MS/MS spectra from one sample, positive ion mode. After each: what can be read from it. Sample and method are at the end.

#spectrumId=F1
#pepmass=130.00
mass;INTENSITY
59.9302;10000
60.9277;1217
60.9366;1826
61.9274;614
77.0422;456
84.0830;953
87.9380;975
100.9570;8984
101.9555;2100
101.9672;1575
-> Likely inorganic or metal-containing ion. Confidence 0.80. tR 818 s.

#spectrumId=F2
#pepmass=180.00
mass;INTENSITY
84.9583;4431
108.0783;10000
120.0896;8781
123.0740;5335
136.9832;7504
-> Likely inorganic or metal-containing ion. This scan alone may not settle the call. Confidence 0.78. tR 818 s.

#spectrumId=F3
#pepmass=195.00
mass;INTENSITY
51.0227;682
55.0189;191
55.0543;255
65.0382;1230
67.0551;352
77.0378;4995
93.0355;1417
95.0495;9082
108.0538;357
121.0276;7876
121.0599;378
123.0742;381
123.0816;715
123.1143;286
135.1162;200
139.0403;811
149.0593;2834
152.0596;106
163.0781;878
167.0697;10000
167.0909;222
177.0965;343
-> No annotation. tR 818 s.

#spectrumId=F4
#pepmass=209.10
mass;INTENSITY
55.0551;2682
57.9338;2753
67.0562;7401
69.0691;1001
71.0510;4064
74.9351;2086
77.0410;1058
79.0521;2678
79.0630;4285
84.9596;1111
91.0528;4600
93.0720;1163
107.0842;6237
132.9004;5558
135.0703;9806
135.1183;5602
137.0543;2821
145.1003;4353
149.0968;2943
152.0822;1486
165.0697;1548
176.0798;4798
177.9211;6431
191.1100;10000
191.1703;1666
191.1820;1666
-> Likely inorganic or metal-containing ion. This scan alone may not settle the call. Confidence 0.78. tR 818 s.

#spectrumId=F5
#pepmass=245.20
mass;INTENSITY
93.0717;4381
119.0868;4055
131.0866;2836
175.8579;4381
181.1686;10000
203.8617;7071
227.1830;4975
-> Likely inorganic or metal-containing ion. This scan alone may not settle the call. Confidence 0.78. tR 818 s.

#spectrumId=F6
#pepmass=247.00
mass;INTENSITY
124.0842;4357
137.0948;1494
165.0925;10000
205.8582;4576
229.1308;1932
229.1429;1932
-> Likely inorganic or metal-containing ion. This scan alone may not settle the call. Confidence 0.78. tR 818 s.

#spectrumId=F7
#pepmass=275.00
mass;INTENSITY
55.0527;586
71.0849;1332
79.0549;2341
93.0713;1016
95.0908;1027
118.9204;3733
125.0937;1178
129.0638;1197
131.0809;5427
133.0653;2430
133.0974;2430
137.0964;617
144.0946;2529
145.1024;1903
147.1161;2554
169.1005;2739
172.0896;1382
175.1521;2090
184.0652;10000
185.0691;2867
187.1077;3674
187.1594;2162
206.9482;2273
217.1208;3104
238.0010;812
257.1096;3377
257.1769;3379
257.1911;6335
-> Unknown. tR 818 s.

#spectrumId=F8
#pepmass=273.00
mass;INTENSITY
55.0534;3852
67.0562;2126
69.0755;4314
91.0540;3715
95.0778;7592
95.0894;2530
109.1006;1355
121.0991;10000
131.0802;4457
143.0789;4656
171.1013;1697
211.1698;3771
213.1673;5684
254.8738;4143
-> Likely inorganic or metal-containing ion. This scan alone may not settle the call. Confidence 0.78. tR 818 s.

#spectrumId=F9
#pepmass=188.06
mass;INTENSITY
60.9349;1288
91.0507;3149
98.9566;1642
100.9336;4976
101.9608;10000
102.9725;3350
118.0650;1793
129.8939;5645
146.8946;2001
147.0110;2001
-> Likely inorganic or metal-containing ion. This scan alone may not settle the call. Confidence 0.78. tR 819 s.

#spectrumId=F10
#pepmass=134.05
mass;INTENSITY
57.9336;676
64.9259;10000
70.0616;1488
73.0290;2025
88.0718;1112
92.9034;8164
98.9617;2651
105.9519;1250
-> Likely inorganic or metal-containing ion. Confidence 0.80. tR 819 s.

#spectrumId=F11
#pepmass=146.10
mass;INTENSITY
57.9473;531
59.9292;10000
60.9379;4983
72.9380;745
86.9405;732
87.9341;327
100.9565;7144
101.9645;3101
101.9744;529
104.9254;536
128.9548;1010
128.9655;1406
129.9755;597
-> Likely inorganic or metal-containing ion. Confidence 0.80. tR 820 s.

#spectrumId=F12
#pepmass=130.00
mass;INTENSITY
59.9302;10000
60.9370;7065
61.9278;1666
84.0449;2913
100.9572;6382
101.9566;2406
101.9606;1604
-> Likely inorganic or metal-containing ion. Confidence 0.80. tR 820 s.

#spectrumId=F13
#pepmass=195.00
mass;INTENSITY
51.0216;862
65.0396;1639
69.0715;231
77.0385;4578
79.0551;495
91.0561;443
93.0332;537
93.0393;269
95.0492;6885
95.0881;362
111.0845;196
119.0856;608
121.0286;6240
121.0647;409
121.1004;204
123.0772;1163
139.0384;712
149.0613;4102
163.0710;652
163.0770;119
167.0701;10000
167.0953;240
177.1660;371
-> Not annotated. tR 820 s.

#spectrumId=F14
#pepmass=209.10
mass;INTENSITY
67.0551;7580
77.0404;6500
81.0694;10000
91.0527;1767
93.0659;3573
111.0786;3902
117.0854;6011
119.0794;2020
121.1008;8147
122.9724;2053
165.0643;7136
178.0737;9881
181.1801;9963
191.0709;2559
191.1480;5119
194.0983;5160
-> Likely inorganic or metal-containing ion. This scan alone may not settle the call. Confidence 0.78. tR 821 s.

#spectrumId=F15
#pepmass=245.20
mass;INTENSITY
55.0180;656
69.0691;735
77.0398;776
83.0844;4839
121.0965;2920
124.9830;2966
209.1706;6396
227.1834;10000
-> Likely inorganic or metal-containing ion. This scan alone may not settle the call. Confidence 0.78. tR 821 s.

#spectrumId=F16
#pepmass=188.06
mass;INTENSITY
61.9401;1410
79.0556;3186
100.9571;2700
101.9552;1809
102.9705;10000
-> Likely inorganic or metal-containing ion. This scan alone may not settle the call. Confidence 0.78. tR 821 s.

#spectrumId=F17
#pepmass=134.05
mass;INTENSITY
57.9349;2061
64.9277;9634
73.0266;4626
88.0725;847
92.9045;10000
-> Likely inorganic or metal-containing ion. This scan alone may not settle the call. Confidence 0.78. tR 822 s.

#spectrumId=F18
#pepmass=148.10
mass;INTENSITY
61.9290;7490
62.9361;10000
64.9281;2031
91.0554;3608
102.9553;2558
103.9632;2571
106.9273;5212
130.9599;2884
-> Likely inorganic or metal-containing ion. Confidence 0.80. tR 822 s.

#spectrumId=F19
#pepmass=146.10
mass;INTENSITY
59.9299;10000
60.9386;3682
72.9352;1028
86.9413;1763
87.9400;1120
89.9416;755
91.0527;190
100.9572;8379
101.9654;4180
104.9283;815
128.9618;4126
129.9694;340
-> Likely inorganic or metal-containing ion. Confidence 0.80. tR 822 s.

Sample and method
Organism: Mus musculus
MS platform: ABI Sciex 5600 TripleTOF
Genotype: Ahr heterozygous (Ahr+/-)
Treatment: none (chow diet)
Material: serum
Sample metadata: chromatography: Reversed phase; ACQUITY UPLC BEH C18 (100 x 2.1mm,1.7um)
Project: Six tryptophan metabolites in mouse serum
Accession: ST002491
